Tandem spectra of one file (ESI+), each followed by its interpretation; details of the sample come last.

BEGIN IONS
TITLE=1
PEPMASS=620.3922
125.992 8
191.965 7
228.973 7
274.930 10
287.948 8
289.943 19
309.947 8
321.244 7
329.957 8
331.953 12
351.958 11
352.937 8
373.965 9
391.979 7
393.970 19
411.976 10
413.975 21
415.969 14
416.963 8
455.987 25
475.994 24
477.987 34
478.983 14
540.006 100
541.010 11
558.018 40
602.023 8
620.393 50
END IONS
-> Best ion formula, uncertain: C38H54NO6+. The call may need more than this one scan. Much of the strong signal is not assigned to this ion. Retention 449 s.

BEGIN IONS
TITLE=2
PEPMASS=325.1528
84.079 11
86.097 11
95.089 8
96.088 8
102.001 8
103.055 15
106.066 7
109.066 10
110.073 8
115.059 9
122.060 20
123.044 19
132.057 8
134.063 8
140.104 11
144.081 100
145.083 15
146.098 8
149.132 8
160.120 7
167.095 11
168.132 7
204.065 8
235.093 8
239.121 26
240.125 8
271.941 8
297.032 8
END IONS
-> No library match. No formula scored well. By mass alone: 144.081 C10H10N+, 123.044 C7H7O2+, 122.060 C7H8NO+, 106.066 C7H8N+, 103.055 C8H7+. Retention 250 s.

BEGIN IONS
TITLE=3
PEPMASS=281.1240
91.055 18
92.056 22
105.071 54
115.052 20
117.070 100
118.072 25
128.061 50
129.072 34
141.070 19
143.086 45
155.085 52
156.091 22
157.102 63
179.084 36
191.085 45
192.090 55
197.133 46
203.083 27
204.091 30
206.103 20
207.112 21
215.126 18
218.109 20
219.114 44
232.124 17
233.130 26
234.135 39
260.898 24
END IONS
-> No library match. No formula scored well. Retention 318 s.

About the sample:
Organism or sample type: Mus musculus
Acquired on: maXis
This injection: method: C18 reverse phase, positive ESI LC-MS/MS; time: day of treatment: d2; material: feces; treatment stage: Treatment; treatment: 2FL in drinking water
Keywords: Metabolomics
